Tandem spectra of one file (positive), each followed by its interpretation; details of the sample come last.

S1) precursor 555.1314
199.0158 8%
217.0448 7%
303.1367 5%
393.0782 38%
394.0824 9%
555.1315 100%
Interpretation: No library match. Tentative formulas, best first: C22H28NaO15+ (100% of fragment height). Mass differences fit C6H10O5 to 393.0782. Eluted at 0.9 min.

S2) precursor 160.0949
58.0659 3% C3H8N+ (loss of C4H6O3)
82.0647 3% C5H8N+ (loss of C2H6O3)
88.0748 23% C4H10NO+ (loss of C3H4O2)
89.0777 1%
100.0751 5% C5H10NO+ (loss of C2H4O2)
102.0534 6% C4H8NO2+ (loss of C3H6O)
114.0889 2% C6H12NO+ (loss of CH2O2)
124.0745 2% C7H10NO+ (loss of 2 H2O)
158.1152 2%
160.0947 100% precursor
Interpretation: C7H14NO3+; most likely C7H13NO3 as [M+H]+. No structure assigned. Eluted at 0.3 min.

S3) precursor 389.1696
86.0592 70% C4H8NO+
87.0620 4%
119.0480 4% C8H7O+
123.0422 30% C7H7O2+
137.0572 71% C8H9O2+
138.0599 6%
154.0847 8% C8H12NO2+
221.1266 14% C12H17N2O2+ (loss of C8H8O4)
222.1105 100% C12H16NO3+ (loss of C8H9NO3)
223.1129 13%
239.1338 4%
387.1962 19%
389.1714 5%
Interpretation: Best ion formula, uncertain: C20H25N2O6+. Eluted at 3.3 min.
Structure candidates for C20H24N2O6 [M+H]+, most likely first: O=C(Cc1ccc(O)c(O)c1)NCCCCNC(=O)Cc1ccc(O)c(O)c1, p=0.06; O=C(CCCNC(=O)Cc1ccc(O)c(O)c1)NCCc1ccc(O)c(O)c1 (in silico), p=0.05; not listed, p=0.89

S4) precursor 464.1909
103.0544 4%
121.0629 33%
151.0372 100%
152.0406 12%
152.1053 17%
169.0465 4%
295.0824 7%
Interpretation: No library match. No confident formula. Eluted at 3.3 min.

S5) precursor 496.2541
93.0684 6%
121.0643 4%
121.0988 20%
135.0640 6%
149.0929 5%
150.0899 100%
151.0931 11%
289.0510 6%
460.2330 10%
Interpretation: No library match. Tentative formulas, best first: C25H38NO9+ (97% of fragment height). Top candidate: [M+H]+ of C25H37NO9. If C25H38NO9+: fragments: 460.2330 C25H34NO7+, 289.0510 C11H13O9+, 150.0899 C9H12NO+, 149.0929 C10H13O+, 135.0640 C5H11O4+, 121.0988 C9H13+, 121.0643 C8H9O+, 93.0684 C7H9+. Eluted at 3.6 min.

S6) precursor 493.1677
127.0377 9% C6H7O3+
145.0272 7% C9H5O2+
177.0529 24% C10H9O3+
178.0515 3%
231.0518 3%
313.1045 35% C16H18NaO5+ (loss of C6H12O6)
314.1062 8%
331.1116 6% C16H20NaO6+ (loss of C6H10O5)
493.1669 100% precursor
Interpretation: C22H30NaO11+; most likely C22H30O11 as [M+Na]+. No structure assigned. This scan alone may not settle the call. Eluted at 4.3 min.

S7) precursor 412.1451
85.0273 16% C4H5O2+
103.0378 5% C4H7O3+
115.0363 4%
127.0370 10% C6H7O3+
136.0595 100%
137.0610 5%
157.0466 10%
175.0578 31%
Interpretation: Best ion formula, uncertain: C16H22N5O8+. Eluted at 0.7 min.

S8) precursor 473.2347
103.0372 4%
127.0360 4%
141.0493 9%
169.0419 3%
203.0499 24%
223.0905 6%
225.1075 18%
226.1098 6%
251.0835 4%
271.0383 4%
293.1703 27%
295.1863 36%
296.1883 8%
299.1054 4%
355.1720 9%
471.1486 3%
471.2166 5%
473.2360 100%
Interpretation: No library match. No confident formula. Mass differences fit C6H12O6 to 293.1703. Low-mass fragments fit 103.0372 C4H7O3+. Eluted at 3.4 min.

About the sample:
Source given for the study: food metagenome
MS platform: maXis
Method: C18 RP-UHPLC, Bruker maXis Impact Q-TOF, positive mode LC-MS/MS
Extract: ethanol
Material: food and beverage
Study: Global Foodomics dataset 3500
Accession: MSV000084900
